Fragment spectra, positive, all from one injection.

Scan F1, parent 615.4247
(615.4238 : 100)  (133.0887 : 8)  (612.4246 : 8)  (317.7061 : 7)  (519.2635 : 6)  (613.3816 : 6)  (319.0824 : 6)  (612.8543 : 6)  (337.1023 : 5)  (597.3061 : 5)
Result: Best ion formula, uncertain: C35H60NaO7+. A better scan would help confirm this. Retention time: 7.0 min.

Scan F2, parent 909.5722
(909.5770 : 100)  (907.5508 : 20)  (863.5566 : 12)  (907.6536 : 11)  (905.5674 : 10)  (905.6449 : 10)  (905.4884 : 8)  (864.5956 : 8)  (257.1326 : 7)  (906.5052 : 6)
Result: Formula: undetermined. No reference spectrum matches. Retention time: 7.1 min.

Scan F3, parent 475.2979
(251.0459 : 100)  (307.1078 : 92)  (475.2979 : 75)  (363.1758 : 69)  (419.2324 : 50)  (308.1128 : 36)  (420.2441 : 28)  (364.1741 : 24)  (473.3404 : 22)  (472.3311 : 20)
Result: Best ion formula, uncertain: C28H44O4P+. Retention time: 7.1 min.

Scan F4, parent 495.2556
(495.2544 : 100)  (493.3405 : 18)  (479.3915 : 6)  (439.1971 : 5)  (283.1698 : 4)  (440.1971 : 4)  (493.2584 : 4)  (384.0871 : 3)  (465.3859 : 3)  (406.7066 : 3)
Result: Formula: undetermined. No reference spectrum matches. Retention time: 7.2 min.

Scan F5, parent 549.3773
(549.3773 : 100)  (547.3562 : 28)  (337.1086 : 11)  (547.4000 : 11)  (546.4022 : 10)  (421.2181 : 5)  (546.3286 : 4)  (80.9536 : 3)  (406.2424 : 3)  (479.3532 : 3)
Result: Best ion formula, uncertain: C32H53O7+. A better scan would help confirm this. Retention time: 7.2 min.

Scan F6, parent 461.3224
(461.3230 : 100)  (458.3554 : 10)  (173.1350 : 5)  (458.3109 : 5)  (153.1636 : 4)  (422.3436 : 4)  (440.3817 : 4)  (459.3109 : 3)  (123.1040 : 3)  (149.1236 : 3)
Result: Fragments with one fitting formula: 153.1636 C11H21+. Formula: undetermined. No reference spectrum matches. Retention time: 7.2 min.

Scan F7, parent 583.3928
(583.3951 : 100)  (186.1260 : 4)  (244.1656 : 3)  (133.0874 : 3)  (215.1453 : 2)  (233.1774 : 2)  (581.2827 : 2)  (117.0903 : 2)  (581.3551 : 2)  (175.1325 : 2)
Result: Best ion formula, uncertain: C34H56NaO6+. Another ion of the same compound would help confirm this. Retention time: 7.2 min.

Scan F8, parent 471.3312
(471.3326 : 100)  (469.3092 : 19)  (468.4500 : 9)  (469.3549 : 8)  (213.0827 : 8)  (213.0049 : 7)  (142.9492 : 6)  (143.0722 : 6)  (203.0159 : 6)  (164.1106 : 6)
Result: Best ion formula, uncertain: C26H47O7+. Retention time: 7.2 min.

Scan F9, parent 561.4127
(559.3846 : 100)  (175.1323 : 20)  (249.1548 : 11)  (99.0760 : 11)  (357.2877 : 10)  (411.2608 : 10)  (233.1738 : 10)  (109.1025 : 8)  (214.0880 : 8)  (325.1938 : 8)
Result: Best ion formula, uncertain: C34H57O6+. A better scan would help confirm this. Some main peaks are unassigned, so the spectrum may be mixed. Retention time: 7.2 min.

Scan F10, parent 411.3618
(411.3632 : 100)[C29H47O+ (precursor)]  (191.1795 : 45)[C14H23+]  (177.1623 : 38)  (393.3560 : 34)  (203.1796 : 33)[C15H23+]  (217.1947 : 29)[C16H25+]  (175.1481 : 24)[C13H19+]  (119.0860 : 23)[C9H11+]  (95.0860 : 22)[C7H11+]  (189.1644 : 21)[C14H21+]
Result: Ion C29H47O+, likely [M+H]+ of C29H46O; structure open. Retention time: 7.2 min.
Possible structures for C29H46O [M+H]+ (probability): CC1(C)CCC2CCC3(C)C(=CCC4C5(C)CCC(=O)C(C)(C)C5CCC43C)C2C1 (0.12) | not listed (0.88)

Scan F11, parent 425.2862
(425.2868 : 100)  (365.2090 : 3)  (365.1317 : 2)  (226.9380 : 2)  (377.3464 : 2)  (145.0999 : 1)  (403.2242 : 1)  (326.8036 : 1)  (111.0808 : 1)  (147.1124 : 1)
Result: Best ion formula, uncertain: C22H42NaO6+. A better scan would help confirm this. Retention time: 7.3 min.

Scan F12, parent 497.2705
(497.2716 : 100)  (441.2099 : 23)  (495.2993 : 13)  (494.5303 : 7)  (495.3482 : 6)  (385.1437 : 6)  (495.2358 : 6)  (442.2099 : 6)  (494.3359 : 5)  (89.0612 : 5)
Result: Best ion formula, uncertain: C28H42NaO4S+. A better scan would help confirm this. Retention time: 7.3 min.

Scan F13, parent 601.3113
(601.3122 : 100)[C28H51NaO10P+ (precursor)]  (315.0972 : 10)  (545.2485 : 5)[C24H43NaO10P+ (C4H8 lost)]  (259.0345 : 5)[C8H13NaO6P+]  (527.2382 : 4)[C24H41NaO9P+ (C4H10O lost)]  (179.0671 : 4)[C8H12NaO3+]  (499.2411 : 3)[C23H41NaO8P+]  (471.1720 : 3)  (316.0985 : 1)  (546.2493 : 1)
Result: Ion C28H51NaO10P+, likely [M+Na]+ of C28H51O10P; structure open. Retention time: 7.3 min.

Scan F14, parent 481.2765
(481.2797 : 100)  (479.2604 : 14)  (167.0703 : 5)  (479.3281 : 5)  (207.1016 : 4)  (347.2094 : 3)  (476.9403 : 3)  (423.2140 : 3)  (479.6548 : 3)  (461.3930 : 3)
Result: Best ion formula, uncertain: C24H42NaO8+. Another ion of the same compound would help confirm this. Retention time: 7.4 min.

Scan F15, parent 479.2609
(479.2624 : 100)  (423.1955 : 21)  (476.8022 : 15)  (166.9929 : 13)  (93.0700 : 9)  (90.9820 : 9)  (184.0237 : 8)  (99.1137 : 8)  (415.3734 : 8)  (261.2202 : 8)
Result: Best ion formula, uncertain: C24H40NaO8+. A better scan would help confirm this. Retention time: 7.4 min.

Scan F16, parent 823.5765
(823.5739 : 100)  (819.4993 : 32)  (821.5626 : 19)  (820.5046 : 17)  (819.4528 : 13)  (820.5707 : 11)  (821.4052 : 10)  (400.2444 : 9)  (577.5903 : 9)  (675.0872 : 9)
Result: Formula: undetermined. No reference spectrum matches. Retention time: 7.4 min.

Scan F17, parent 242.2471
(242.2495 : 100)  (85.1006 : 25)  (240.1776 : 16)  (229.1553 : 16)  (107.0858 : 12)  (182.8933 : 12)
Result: Ion formula C15H32NO+; adduct and structure open. A better scan would help confirm this. Retention time: 7.5 min.

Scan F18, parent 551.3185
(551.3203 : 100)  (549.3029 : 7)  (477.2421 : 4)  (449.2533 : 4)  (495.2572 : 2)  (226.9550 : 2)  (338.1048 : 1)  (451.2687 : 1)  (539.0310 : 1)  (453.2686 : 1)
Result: Best ion formula, uncertain: C28H48NaO9+. Another ion of the same compound would help confirm this. Retention time: 7.5 min.

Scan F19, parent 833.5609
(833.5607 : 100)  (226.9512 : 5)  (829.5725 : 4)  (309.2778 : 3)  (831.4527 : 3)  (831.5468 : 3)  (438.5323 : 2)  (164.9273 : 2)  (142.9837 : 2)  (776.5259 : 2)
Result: Best ion formula, uncertain: C42H82NaO14+. Another ion of the same compound would help confirm this. Retention time: 7.5 min.

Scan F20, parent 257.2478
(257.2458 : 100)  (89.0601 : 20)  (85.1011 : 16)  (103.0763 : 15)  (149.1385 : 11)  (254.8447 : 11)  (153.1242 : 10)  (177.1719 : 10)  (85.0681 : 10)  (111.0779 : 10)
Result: Ion C16H33O2+, likely [M+H]+ of C16H32O2; structure open. Retention time: 7.5 min.

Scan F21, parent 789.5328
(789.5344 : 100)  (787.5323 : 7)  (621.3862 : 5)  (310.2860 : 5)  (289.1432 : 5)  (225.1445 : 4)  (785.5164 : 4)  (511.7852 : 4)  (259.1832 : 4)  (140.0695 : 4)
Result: Best ion formula, uncertain: C40H78NaO13+. Another ion of the same compound would help confirm this. Retention time: 7.5 min.

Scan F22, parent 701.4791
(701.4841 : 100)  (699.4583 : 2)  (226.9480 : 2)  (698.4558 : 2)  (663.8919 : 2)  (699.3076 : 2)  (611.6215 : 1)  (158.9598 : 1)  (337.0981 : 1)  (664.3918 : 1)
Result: Best ion formula, uncertain: C36H70NaO11+. A better scan would help confirm this. Retention time: 7.6 min.

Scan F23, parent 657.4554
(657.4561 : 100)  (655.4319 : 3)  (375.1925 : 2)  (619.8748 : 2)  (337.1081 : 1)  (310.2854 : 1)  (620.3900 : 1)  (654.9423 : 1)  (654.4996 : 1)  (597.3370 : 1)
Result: Ion formula C34H66NaO10+; adduct and structure open. Another ion of the same compound would help confirm this. Retention time: 7.6 min.

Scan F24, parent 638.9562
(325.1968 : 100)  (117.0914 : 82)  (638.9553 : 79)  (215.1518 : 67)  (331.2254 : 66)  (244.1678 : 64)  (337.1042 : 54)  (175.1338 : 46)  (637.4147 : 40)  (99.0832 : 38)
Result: Fragments with one fitting formula: 117.0914 C6H13O2+. Formula: undetermined. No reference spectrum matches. Retention time: 7.6 min.

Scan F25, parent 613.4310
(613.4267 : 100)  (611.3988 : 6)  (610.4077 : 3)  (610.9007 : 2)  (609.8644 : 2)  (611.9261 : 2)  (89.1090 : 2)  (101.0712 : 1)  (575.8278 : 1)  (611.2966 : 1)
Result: Best ion formula, uncertain: C32H62NaO9+. Another ion of the same compound would help confirm this. Retention time: 7.6 min.

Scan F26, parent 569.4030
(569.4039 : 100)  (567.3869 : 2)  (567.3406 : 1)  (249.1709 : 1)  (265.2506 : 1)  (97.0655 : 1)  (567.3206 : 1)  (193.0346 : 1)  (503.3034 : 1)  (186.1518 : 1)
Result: Best ion formula, uncertain: C30H58NaO8+. Another ion of the same compound would help confirm this. Retention time: 7.6 min.

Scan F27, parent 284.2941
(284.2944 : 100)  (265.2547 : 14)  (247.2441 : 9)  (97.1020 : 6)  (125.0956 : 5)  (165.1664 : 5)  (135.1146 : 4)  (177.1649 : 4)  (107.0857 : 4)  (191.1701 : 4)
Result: Best ion formula, uncertain: C18H38NO+. Retention time: 7.6 min.

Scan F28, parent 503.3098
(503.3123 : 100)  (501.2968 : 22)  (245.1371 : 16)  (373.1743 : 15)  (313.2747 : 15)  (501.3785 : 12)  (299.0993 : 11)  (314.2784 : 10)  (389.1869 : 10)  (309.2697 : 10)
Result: Formula: undetermined. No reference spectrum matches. Retention time: 7.6 min.

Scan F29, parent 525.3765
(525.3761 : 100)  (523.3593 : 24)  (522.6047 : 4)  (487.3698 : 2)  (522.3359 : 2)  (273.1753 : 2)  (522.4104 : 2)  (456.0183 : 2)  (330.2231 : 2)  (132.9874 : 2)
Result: Ion formula C28H54NaO7+; adduct and structure open. A better scan would help confirm this. Retention time: 7.7 min.

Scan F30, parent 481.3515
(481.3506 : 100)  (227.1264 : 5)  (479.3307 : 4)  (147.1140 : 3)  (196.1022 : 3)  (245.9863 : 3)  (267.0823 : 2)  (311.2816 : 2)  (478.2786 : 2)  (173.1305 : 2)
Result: Formula: undetermined. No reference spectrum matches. Retention time: 7.7 min.

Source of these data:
Source: Homo sapiens
Mass spectrometer: maXis
Study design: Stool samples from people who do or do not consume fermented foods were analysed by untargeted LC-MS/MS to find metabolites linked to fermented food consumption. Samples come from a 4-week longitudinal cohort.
Material: feces
Study: Danone fermentation study
Tags: fecal, fermentation, fermented foods
Repository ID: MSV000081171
